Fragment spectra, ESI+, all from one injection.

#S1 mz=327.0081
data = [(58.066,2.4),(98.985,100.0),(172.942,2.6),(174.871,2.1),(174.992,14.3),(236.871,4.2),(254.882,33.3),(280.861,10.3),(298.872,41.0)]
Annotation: Ion formula probably C9H19Cl3O4P+. Estimated probability 0.66. RT = 48.0 min.
Candidates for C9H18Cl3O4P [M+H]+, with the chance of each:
Tris(1-chloro-2-propyl)phosphate, CC(CCl)OP(=O)(OC(C)CCl)OC(C)CCl: 0.22
something else: 0.78

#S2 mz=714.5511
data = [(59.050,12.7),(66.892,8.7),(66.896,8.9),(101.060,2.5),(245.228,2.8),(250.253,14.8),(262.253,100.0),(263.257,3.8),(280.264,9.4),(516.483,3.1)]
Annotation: Probably HexCer 34:2;O3, C40H75NO9, as [M+H]+. Estimated probability 0.72. RT = 48.2 min.
Annotated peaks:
59.050 = C3H7O+
250.253 = C17H32N+
262.253 = C18H32N+
280.264 = C18H34NO+

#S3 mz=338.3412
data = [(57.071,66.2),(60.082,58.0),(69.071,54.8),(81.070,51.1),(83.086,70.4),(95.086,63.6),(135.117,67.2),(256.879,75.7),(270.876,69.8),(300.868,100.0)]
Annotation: Composition C22H44NO+; not identified further. Estimated probability 0.99. RT = 48.3 min.
Annotated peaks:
57.071 = C4H9+
60.082 = C3H10N+
69.071 = C5H9+
81.070 = C6H9+
83.086 = C6H11+
95.086 = C7H11+
135.117 = C10H15+

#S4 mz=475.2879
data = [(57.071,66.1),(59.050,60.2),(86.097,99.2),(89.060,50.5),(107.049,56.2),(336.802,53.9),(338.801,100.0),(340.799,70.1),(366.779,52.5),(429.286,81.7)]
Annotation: By mass alone: 107.049 C7H7O+, 89.060 C4H9O2+, 86.097 C5H12N+, 59.050 C3H7O+, 57.071 C4H9+. RT = 48.3 min

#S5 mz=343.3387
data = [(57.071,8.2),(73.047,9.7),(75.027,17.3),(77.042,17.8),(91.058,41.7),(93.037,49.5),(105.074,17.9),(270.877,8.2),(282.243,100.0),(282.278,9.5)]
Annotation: By mass alone: 57.071 C4H9+. RT = 48.3 min

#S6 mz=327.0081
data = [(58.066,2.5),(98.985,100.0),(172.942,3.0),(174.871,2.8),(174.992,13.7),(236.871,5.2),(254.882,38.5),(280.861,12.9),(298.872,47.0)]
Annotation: Ion formula probably C9H19Cl3O4P+. RT = 48.6 min

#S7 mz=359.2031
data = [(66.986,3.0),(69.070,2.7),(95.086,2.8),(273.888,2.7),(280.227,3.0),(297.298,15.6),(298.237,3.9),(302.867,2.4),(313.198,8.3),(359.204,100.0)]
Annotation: Losses from the precursor: CH2O2 to 313.198. By mass alone: 95.086 C7H11+, 69.070 C5H9+. RT = 48.7 min

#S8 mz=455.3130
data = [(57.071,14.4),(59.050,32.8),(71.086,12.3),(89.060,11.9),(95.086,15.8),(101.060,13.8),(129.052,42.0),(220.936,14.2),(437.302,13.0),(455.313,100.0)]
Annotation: Ion formula probably C27H44NaO4+. This ion alone may not settle the call. Estimated probability 0.68. RT = 48.7 min.
Annotated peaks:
57.071 = C4H9+
59.050 = C3H7O+
71.086 = C5H11+
95.086 = C7H11+
101.060 = C5H9O2+
129.052 = C4H10NaO3+
437.302 = C27H42NaO3+
455.313 = C27H44NaO4+ precursor

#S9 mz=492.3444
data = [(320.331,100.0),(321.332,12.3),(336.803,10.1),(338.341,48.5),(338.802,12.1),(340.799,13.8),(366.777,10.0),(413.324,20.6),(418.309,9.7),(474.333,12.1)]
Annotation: Probably LPE O-20:2, C25H50NO6P, as [M+H]+. RT = 48.7 min

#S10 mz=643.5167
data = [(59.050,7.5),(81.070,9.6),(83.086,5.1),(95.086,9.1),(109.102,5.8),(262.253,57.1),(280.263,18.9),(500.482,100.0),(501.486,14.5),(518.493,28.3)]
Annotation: [M+H]+ of C36H71N2O5P; a weak lead is CCCCCCCCCC=CCCC=CC(O)C(COP(=O)(O)CCN)NC(=O)CCCCCCCCCCCCCCC or something close to it. Estimated probability 0.52. RT = 48.8 min.
Candidates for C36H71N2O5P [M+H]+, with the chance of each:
CCCCCCCCCC=CCCC=CC(O)C(COP(=O)(O)CCN)NC(=O)CCCCCCCCCCCCCCC: 0.38
something else: 0.62
Annotated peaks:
59.050 = C3H7O+
81.070 = C6H9+
83.086 = C6H11+
95.086 = C7H11+
109.102 = C8H13+
262.253 = C18H32N+
280.263 = C18H34NO+
500.482 = C34H62NO+
518.493 = C34H64NO2+

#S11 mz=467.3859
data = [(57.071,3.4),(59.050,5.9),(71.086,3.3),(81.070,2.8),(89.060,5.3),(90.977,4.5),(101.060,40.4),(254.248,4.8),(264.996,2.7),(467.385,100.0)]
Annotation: By mass alone: 101.060 C5H9O2+, 89.060 C4H9O2+, 81.070 C6H9+, 71.086 C5H11+, 59.050 C3H7O+, 57.071 C4H9+. Tentative formulas, best first: C27H51N2O4+ (84% of fragment height). RT = 48.8 min

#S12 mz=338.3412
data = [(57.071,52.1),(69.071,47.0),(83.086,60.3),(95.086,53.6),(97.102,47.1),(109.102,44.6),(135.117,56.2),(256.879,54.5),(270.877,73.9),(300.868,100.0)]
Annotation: Composition C22H44NO+; not identified further. May be an in-source fragment. Estimated probability 0.99. RT = 48.8 min.
Annotated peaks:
57.071 = C4H9+
69.071 = C5H9+
83.086 = C6H11+
95.086 = C7H11+
97.102 = C7H13+
109.102 = C8H13+
135.117 = C10H15+

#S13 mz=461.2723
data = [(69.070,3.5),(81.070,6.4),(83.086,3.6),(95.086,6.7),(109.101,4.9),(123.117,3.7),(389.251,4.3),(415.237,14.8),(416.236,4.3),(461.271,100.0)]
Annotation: By mass alone: 123.117 C9H15+, 109.101 C8H13+, 95.086 C7H11+, 83.086 C6H11+, 81.070 C6H9+, 69.070 C5H9+. RT = 49.0 min

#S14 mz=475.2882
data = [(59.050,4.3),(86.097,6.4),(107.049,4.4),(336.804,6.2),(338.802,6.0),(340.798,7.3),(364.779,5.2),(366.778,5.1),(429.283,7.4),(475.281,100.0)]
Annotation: Losses from the precursor: CH2O2 to 429.283. By mass alone: 107.049 C7H7O+, 86.097 C5H12N+, 59.050 C3H7O+. RT = 49.0 min

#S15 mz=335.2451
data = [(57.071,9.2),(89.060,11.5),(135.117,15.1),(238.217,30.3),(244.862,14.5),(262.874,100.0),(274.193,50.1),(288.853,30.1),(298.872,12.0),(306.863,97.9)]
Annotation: By mass alone: 135.117 C10H15+, 89.060 C4H9O2+, 57.071 C4H9+. RT = 49.1 min

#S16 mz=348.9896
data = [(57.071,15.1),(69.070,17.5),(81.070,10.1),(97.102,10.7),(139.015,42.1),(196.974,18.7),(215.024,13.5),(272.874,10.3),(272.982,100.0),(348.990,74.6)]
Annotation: Likely Tris(1-chloro-2-propyl)phosphate, CC(CCl)OP(=O)(OC(C)CCl)OC(C)CCl or a close isomer (C9H18Cl3O4P, [M+Na]+). Estimated probability 0.76. RT = 49.1 min.
Candidates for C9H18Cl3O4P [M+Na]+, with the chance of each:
Tris(1-chloro-2-propyl)phosphate, CC(CCl)OP(=O)(OC(C)CCl)OC(C)CCl: 0.29
Tris(3-chloropropyl) phosphate, O=P(OCCCCl)(OCCCCl)OCCCCl: 0.05
bis(1-chloropropan-2-yl) 2-chloropropyl phosphate, CC(Cl)COP(=O)(OC(C)CCl)OC(C)CCl: 0.04
Tris(2-chloropropyl) phosphate, CC(Cl)COP(=O)(OCC(C)Cl)OCC(C)Cl: 0.03
something else: 0.59
Annotated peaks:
57.071 = C4H9+
69.070 = C5H9+
81.070 = C6H9+
97.102 = C7H13+
348.990 = C9H18Cl3NaO4P+ precursor

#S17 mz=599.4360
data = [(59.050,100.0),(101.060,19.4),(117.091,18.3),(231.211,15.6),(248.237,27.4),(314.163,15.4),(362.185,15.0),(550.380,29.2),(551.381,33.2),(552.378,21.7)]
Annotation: Likely PPG (10), CC(O)COC(C)COC(C)COC(C)COC(C)COC(C)COC(C)COC(C)COC(C)COC(C)CO or a close isomer (C30H62O11, [M+H]+). Estimated probability 0.72. RT = 49.1 min.
Candidates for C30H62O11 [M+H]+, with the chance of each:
PPG (10), CC(O)COC(C)COC(C)COC(C)COC(C)COC(C)COC(C)COC(C)COC(C)COC(C)CO: 0.13
something else: 0.87
Annotated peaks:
59.050 = C3H7O+
101.060 = C5H9O2+
117.091 = C6H13O2+
231.211 = C17H27+
551.381 = C28H55O10+

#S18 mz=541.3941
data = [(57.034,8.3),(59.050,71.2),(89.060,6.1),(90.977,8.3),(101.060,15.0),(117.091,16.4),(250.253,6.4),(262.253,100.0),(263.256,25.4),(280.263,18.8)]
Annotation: Ion formula probably C27H57O10+. Much of the strong signal is not assigned to this ion. RT = 49.2 min

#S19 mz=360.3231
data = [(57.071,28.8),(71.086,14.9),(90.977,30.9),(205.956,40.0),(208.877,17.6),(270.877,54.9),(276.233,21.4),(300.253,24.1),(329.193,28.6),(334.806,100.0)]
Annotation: Composition C22H43NNaO+; not identified further. This ion alone may not settle the call. Much of the strong signal is not assigned to this ion. RT = 49.3 min

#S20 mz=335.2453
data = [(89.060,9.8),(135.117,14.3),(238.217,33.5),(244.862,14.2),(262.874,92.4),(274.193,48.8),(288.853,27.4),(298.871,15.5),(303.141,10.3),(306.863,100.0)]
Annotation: By mass alone: 135.117 C10H15+, 89.060 C4H9O2+. RT = 49.4 min

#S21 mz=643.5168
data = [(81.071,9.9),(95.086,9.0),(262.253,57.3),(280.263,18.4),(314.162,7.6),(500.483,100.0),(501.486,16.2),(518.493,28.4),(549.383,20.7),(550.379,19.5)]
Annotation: [M+H]+ of C36H71N2O5P; a weak lead is CCCCCCCCCC=CCCC=CC(O)C(COP(=O)(O)CCN)NC(=O)CCCCCCCCCCCCCCC or something close to it. Estimated probability 0.52. RT = 49.4 min.
Candidates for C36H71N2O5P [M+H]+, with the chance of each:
CCCCCCCCCC=CCCC=CC(O)C(COP(=O)(O)CCN)NC(=O)CCCCCCCCCCCCCCC: 0.37
something else: 0.63
Annotated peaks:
81.071 = C6H9+
95.086 = C7H11+
262.253 = C18H32N+
280.263 = C18H34NO+
500.483 = C34H62NO+
518.493 = C34H64NO2+

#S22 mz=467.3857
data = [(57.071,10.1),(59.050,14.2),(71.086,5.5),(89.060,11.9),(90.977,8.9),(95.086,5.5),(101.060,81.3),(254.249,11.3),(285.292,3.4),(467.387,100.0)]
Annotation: By mass alone: 101.060 C5H9O2+, 95.086 C7H11+, 89.060 C4H9O2+, 71.086 C5H11+, 59.050 C3H7O+, 57.071 C4H9+. Tentative formulas, best first: C27H51N2O4+ (75% of fragment height). RT = 49.6 min

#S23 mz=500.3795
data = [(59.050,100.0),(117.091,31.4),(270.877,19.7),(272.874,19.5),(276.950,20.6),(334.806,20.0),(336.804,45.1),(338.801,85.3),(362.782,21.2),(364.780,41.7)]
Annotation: Ion formula probably C24H54NO9+. This scan alone may not settle the call. Much of the strong signal is not assigned to this ion. RT = 49.7 min

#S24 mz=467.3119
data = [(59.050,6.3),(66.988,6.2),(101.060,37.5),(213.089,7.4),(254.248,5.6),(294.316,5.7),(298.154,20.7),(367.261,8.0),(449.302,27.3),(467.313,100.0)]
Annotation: Losses from the precursor: H2O to 449.302. Tentative formulas, best first: C25H43N2O6+ (79% of fragment height). The first would be C25H42N2O6 as [M+H]+. If C25H43N2O6+: peaks explained: 449.302 C25H41N2O5+, 367.261 C20H35N2O4+, 294.316 C20H40N+, 254.248 C16H32NO+, 101.060 C5H9O2+, 59.050 C3H7O+. RT = 49.7 min

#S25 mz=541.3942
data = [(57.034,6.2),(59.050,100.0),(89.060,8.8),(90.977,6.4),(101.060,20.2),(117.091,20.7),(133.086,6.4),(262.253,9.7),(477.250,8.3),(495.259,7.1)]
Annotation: Tentatively PPG (9), CC(O)COC(C)COC(C)COC(C)COC(C)COC(C)COC(C)COC(C)COC(C)CO (C27H56O10, [M+H]+). Estimated probability 0.61. RT = 49.7 min.
Candidates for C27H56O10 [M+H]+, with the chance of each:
PPG (9), CC(O)COC(C)COC(C)COC(C)COC(C)COC(C)COC(C)COC(C)COC(C)CO: 0.61
something else: 0.39
Annotated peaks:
57.034 = C3H5O+
59.050 = C3H7O+
89.060 = C4H9O2+
101.060 = C5H9O2+
117.091 = C6H13O2+
133.086 = C6H13O3+

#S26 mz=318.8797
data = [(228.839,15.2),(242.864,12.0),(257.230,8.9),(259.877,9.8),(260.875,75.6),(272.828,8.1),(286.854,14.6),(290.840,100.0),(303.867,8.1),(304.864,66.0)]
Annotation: Reads as inorganic or metal-containing ion. Estimated probability 0.80. RT = 49.8 min

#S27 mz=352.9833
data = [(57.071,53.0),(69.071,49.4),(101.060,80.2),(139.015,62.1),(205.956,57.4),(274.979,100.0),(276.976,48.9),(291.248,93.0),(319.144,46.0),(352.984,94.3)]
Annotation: By mass alone: 101.060 C5H9O2+, 69.071 C5H9+, 57.071 C4H9+. RT = 49.8 min

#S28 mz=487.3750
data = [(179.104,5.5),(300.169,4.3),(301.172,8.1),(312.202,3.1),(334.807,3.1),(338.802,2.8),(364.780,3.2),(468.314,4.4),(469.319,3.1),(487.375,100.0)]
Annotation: Unassigned. RT = 49.9 min

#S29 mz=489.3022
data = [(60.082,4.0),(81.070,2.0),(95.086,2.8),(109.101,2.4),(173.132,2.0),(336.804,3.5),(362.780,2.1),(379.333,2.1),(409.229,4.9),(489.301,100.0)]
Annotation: By mass alone: 109.101 C8H13+, 95.086 C7H11+, 81.070 C6H9+, 60.082 C3H10N+. RT = 49.9 min

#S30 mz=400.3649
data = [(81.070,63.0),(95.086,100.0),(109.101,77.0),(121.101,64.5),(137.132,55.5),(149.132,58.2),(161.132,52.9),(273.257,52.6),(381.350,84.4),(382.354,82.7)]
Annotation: By mass alone: 161.132 C12H17+, 149.132 C11H17+, 137.132 C10H17+, 121.101 C9H13+, 109.101 C8H13+, 95.086 C7H11+, 81.070 C6H9+. RT = 49.9 min

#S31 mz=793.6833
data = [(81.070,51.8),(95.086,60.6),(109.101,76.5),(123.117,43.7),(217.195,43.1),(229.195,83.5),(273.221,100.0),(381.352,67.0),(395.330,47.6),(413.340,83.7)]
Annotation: By mass alone: 123.117 C9H15+, 109.101 C8H13+, 95.086 C7H11+, 81.070 C6H9+. RT = 49.9 min

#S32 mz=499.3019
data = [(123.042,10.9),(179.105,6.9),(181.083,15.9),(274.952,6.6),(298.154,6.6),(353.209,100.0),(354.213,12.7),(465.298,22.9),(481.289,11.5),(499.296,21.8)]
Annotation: Ion formula probably C28H44NaO6+. Estimated probability 0.56. RT = 50.0 min.
Annotated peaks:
123.042 = C5H8NaO2+
179.105 = C9H16NaO2+
181.083 = C8H14NaO3+
353.209 = C21H30NaO3+

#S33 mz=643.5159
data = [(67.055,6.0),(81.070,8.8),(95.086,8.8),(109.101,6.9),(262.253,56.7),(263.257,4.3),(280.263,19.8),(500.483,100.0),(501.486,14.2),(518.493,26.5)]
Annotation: [M+H]+ of C36H71N2O5P; a weak lead is CCCCCCCCCC=CCCC=CC(O)C(COP(=O)(O)CCN)NC(=O)CCCCCCCCCCCCCCC or something close to it. Class: Sphingolipids. Estimated probability 0.52. RT = 50.1 min.
Candidates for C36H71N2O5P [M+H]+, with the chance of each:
CCCCCCCCCC=CCCC=CC(O)C(COP(=O)(O)CCN)NC(=O)CCCCCCCCCCCCCCC: 0.38
something else: 0.62
Annotated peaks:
67.055 = C5H7+
81.070 = C6H9+
95.086 = C7H11+
109.101 = C8H13+
262.253 = C18H32N+
280.263 = C18H34NO+
500.483 = C34H62NO+
518.493 = C34H64NO2+

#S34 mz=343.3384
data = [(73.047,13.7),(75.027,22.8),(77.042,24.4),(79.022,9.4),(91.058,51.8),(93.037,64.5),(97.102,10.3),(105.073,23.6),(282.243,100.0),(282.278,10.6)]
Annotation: By mass alone: 97.102 C7H13+. RT = 50.1 min

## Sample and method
Sample origin: Bathymodiolus azoricus
Acquired on: Q Exactive
Preparation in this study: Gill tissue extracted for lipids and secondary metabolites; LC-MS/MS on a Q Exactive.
Sample: material: gill tissue
Study: Bathymodiolus comp
Accession: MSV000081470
